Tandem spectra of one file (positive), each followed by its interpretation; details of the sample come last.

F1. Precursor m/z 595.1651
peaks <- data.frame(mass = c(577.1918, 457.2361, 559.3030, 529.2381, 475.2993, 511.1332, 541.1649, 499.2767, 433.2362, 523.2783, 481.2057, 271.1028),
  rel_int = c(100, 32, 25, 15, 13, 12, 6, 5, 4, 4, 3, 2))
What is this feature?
Best ion formula, uncertain: C27H31O15+. This scan alone may not settle the call. Much of the strong signal is not assigned to this ion. Observed at 37.1 min. Collision energy 35.

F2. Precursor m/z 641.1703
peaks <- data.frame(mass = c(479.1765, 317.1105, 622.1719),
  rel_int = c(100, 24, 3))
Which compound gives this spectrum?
Best ion formula, uncertain: C28H33O17+. This scan alone may not settle the call. Observed at 37.1 min. Collision energy 35.

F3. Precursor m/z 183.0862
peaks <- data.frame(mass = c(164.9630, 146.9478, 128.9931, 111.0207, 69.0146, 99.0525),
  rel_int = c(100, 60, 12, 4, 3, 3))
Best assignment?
Best ion formula, uncertain: C6H15O6+. Much of the strong signal is not assigned to this ion. Observed at 37.3 min. Collision energy 35.

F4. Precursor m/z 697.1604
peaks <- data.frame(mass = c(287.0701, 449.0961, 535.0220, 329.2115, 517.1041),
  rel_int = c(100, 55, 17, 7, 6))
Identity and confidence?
Likely formula C30H32O19 ([M+H]+, ion C30H33O19+). This scan alone may not settle the call. Confidence 0.87. Observed at 37.4 min. Collision energy 35.
Peaks:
- 535.0220 C18H15O19+
- 517.1041 C17H25O18+
- 287.0701 C19H11O3+
Structure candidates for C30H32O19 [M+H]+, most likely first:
- 0.10 Kaempferol 3-(6''-malonylglucoside)-7-glucoside, O=C(O)CC(=O)OCC1OC(Oc2c(-c3ccc(O)cc3)oc3cc(OC4OC(CO)C(O)C(O)C4O)cc(O)c3c2=O)C(O)C(O)C1O
- 0.06 O=C(O)CC(=O)OCC1OC(Oc2c(-c3ccc(OC4OC(CO)C(O)C(O)C4O)cc3)oc3cc(O)cc(O)c3c2=O)C(O)C(O)C1O (in silico)
- 0.84 something else

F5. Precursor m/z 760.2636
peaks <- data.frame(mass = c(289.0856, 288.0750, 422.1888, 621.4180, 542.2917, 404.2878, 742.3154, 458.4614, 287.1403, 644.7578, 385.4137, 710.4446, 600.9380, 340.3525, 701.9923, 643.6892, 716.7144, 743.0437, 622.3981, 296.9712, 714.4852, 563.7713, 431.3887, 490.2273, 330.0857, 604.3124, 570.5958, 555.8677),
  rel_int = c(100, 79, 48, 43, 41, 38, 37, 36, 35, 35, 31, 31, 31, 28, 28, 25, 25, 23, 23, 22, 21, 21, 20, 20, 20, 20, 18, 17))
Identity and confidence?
Best ion formula, uncertain: C33H46NO19+. Much of the strong signal is not assigned to this ion. Observed at 37.4 min. Collision energy 35.

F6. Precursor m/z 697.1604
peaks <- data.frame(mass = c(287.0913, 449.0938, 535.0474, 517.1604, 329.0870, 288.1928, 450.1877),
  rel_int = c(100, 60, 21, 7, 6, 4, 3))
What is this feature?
Likely formula C30H32O19 ([M+H]+, ion C30H33O19+). This scan alone may not settle the call. Confidence 0.87. Observed at 37.4 min. Collision energy 35.
Peaks:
- 449.0938 C17H21O14+
- 329.0870 C14H17O9+
- 287.0913 C16H15O5+
Structure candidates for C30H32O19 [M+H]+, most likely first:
- 0.10 Kaempferol 3-(6''-malonylglucoside)-7-glucoside, O=C(O)CC(=O)OCC1OC(Oc2c(-c3ccc(O)cc3)oc3cc(OC4OC(CO)C(O)C(O)C4O)cc(O)c3c2=O)C(O)C(O)C1O
- 0.06 O=C(O)CC(=O)OCC1OC(Oc2c(-c3ccc(OC4OC(CO)C(O)C(O)C4O)cc3)oc3cc(O)cc(O)c3c2=O)C(O)C(O)C1O (in silico)
- 0.84 something else

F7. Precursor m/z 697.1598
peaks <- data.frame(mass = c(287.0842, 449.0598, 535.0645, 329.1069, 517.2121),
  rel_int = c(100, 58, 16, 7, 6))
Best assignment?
Best ion formula, uncertain: C30H33O19+. This scan alone may not settle the call. Observed at 37.5 min. Collision energy 35.

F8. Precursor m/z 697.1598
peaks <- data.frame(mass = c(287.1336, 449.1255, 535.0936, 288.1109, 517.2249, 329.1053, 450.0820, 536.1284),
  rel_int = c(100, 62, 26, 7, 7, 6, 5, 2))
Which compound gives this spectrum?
Best ion formula, uncertain: C30H33O19+. This scan alone may not settle the call. Confidence 0.75. Observed at 37.5 min. Collision energy 35.
Peaks:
- 535.0936 C20H23O17+
- 287.1336 C10H23O9+

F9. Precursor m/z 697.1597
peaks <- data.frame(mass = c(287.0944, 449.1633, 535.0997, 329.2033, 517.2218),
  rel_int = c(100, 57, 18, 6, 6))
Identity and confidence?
Best ion formula, uncertain: C30H33O19+. This scan alone may not settle the call. Much of the strong signal is not assigned to this ion. Observed at 37.5 min. Collision energy 35.

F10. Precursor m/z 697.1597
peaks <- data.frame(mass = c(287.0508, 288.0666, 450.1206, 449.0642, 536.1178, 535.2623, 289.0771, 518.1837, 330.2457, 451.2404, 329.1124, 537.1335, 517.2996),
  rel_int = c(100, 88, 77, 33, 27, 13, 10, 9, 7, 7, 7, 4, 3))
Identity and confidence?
Best ion formula, uncertain: C30H33O19+. Observed at 37.5 min. Collision energy 35.

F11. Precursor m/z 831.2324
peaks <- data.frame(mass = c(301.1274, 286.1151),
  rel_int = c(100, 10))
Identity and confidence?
Best ion formula, uncertain: C39H43O20+. This scan alone may not settle the call. Confidence 0.70. Observed at 37.6 min. Collision energy 35.
Peaks:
- 301.1274 C14H21O7+
Structure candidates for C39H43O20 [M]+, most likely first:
- 0.17 Alatanin 2, COc1cc(-c2[o+]c3cc(O)cc(O)c3cc2OC2OC(COC3OC(CO)C(O)C(O)C3O)C(OC(=O)C=Cc3cc(OC)c(O)c(OC)c3)C(O)C2O)ccc1O
- 0.83 something else

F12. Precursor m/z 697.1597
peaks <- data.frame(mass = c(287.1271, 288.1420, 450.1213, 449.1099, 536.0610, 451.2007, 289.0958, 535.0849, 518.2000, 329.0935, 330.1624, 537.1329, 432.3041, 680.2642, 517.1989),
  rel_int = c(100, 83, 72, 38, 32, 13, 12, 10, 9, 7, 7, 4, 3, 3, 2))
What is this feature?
Best ion formula, uncertain: C30H33O19+. This scan alone may not settle the call. Observed at 37.6 min. Collision energy 35.

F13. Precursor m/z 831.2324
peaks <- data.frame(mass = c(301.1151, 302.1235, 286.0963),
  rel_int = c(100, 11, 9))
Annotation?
Best ion formula, uncertain: C39H43O20+. This scan alone may not settle the call. Observed at 37.6 min. Collision energy 35.

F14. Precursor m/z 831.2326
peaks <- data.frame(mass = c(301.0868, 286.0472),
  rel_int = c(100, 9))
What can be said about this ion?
Best ion formula, uncertain: C39H43O20+. This scan alone may not settle the call. Confidence 0.70. Observed at 37.6 min. Collision energy 35.
Peaks:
- 301.0868 C20H13O3+
Structure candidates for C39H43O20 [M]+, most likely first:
- 0.17 Alatanin 2, COc1cc(-c2[o+]c3cc(O)cc(O)c3cc2OC2OC(COC3OC(CO)C(O)C(O)C3O)C(OC(=O)C=Cc3cc(OC)c(O)c(OC)c3)C(O)C2O)ccc1O
- 0.83 something else

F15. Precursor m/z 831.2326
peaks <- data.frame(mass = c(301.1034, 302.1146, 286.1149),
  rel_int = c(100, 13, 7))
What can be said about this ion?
Best ion formula, uncertain: C39H43O20+. This scan alone may not settle the call. Observed at 37.7 min. Collision energy 35.

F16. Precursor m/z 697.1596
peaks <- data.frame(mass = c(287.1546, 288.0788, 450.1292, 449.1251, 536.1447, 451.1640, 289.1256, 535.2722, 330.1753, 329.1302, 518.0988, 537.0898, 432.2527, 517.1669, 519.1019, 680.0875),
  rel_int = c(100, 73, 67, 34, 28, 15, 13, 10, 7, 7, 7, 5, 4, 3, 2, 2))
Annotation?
Best ion formula, uncertain: C30H33O19+. This scan alone may not settle the call. Confidence 0.74. Observed at 37.7 min. Collision energy 35.
Peaks:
- 537.0898 C23H21O15+
- 450.1292 C25H22O8+•
- 449.1251 C25H21O8+
- 288.0788 C19H12O3+•

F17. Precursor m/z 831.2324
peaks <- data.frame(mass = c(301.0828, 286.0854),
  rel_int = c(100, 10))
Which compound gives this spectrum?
Best ion formula, uncertain: C39H43O20+. This scan alone may not settle the call. Much of the strong signal is not assigned to this ion. Observed at 37.7 min. Collision energy 35.

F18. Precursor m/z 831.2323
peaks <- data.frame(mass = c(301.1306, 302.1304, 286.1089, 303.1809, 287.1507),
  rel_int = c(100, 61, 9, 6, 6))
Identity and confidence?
Best ion formula, uncertain: C39H43O20+. This scan alone may not settle the call. Observed at 37.8 min. Collision energy 35.

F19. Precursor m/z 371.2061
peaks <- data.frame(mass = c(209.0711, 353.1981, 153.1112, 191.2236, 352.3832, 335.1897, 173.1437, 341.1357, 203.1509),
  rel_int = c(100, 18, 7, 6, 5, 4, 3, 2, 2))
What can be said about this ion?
Candidate ion formulas, none certain: C20H27N4O3+ 0.21. Observed at 37.8 min. Collision energy 35.

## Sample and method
Listed for the study as a whole: Petroselinum crispum, blank sample
MS platform: LTQ-FT (Thermo Fisher Scientific)
Sample: treatment: cultivation shelf grown, 34S labeled; organism: Petroselinum crispum; cultivar: Paramount
Data set: LC-MS analysis of parsley
Accession: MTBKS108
